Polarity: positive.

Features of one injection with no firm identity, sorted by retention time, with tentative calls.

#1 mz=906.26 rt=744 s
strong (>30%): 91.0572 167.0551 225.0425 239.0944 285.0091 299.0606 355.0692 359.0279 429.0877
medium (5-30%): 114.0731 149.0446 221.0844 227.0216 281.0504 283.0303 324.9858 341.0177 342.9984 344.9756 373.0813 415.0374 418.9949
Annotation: Reads as siloxane background ion. (p = 0.95)

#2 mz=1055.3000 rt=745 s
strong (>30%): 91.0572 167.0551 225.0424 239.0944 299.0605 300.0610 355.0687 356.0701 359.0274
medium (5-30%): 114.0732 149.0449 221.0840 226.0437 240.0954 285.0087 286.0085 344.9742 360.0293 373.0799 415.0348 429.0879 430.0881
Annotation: Reads as siloxane background ion. (p = 0.95)

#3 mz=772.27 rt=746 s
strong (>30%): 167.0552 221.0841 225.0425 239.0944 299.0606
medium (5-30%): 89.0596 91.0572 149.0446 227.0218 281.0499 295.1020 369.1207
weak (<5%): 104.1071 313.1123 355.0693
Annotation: Reads as siloxane background ion. (p = 0.95)

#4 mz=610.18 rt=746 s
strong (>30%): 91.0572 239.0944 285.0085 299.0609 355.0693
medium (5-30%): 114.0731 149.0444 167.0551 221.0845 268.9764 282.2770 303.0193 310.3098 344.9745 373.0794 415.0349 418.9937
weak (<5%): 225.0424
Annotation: Reads as siloxane background ion. (p = 0.95)

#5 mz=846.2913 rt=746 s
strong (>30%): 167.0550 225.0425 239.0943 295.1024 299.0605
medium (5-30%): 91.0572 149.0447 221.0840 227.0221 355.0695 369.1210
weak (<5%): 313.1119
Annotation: Reads as siloxane background ion. (p = 0.95)

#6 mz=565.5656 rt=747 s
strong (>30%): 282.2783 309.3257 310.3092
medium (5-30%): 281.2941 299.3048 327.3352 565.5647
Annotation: Not annotated.

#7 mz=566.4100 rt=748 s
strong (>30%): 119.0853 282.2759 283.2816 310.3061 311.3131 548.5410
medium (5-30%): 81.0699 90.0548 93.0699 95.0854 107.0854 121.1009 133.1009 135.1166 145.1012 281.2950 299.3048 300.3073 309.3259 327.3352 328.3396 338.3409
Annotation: Small ions: 135.1166 C10H15+, 119.0853 C9H11+, 107.0854 C8H11+, 95.0854 C7H11+, 93.0699 C7H9+, 90.0548 C3H8NO2+, 81.0699 C6H9+.

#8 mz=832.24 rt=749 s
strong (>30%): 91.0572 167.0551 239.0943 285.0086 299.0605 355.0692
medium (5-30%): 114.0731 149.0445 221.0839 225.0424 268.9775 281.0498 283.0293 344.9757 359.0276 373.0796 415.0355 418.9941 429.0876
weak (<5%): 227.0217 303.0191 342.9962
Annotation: Reads as siloxane background ion. (p = 0.95)

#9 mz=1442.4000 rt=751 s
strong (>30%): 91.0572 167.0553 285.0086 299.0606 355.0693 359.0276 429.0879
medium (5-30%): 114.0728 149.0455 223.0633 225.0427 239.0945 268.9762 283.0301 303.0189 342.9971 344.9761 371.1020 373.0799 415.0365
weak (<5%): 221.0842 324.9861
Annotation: Reads as siloxane background ion. (p = 0.95)

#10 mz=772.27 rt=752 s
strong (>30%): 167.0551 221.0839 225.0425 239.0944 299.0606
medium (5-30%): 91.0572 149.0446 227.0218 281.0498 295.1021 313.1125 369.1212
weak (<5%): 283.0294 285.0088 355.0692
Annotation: Reads as siloxane background ion. (p = 0.95)

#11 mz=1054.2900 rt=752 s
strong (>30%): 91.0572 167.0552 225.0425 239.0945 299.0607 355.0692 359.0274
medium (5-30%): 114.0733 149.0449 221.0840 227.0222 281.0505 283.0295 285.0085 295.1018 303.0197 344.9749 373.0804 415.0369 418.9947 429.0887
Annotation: Reads as siloxane background ion. (p = 0.95)

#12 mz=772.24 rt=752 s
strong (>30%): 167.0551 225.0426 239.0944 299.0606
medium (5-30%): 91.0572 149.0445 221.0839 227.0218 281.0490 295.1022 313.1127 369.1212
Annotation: Reads as siloxane background ion. (p = 0.95)

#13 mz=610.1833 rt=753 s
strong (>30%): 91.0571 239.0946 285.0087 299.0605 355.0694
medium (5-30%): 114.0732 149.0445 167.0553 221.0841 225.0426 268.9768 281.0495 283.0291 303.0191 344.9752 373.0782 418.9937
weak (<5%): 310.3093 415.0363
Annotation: Reads as siloxane background ion. (p = 0.95)

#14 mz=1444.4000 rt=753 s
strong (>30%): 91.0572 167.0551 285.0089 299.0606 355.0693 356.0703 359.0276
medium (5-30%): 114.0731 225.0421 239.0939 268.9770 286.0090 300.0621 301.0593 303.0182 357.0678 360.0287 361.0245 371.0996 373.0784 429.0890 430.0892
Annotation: Reads as siloxane background ion. (p = 0.95)

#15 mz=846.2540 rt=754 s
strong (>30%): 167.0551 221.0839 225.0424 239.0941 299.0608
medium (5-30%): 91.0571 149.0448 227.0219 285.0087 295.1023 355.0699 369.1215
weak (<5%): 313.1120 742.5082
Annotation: Reads as siloxane background ion. (p = 0.95)

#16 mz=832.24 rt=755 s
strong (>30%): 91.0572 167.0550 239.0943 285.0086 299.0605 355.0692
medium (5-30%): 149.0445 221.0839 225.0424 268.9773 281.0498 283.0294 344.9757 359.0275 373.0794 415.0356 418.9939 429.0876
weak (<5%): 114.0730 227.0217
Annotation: Reads as siloxane background ion. (p = 0.95)

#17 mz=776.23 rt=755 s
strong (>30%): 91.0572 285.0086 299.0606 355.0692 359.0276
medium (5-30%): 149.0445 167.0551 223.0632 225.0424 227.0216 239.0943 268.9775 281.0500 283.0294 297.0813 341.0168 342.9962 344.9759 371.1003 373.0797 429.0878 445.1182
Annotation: Reads as siloxane background ion. (p = 0.95)

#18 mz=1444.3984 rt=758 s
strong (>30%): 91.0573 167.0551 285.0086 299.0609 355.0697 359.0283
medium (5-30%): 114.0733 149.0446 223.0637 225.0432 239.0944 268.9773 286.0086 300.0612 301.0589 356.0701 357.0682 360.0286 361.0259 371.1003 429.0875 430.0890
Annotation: Reads as siloxane background ion. (p = 0.95)

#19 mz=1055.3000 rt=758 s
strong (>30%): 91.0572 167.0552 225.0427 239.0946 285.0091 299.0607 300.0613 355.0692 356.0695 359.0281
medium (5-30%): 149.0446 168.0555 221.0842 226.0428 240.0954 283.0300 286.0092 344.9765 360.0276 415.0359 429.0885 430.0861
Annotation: Reads as siloxane background ion. (p = 0.95)

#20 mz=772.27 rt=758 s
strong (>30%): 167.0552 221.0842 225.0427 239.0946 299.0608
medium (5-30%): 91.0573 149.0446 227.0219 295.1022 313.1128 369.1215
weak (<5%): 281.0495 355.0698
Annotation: Reads as siloxane background ion. (p = 0.95)

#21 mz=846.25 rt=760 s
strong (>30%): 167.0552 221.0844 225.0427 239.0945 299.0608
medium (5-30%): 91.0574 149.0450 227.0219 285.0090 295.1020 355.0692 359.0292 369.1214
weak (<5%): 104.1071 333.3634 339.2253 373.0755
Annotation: Reads as siloxane background ion. (p = 0.95)

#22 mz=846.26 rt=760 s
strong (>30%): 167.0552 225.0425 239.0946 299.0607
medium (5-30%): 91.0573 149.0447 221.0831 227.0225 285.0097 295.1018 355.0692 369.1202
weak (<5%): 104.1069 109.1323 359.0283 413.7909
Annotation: Reads as siloxane background ion. (p = 0.95)
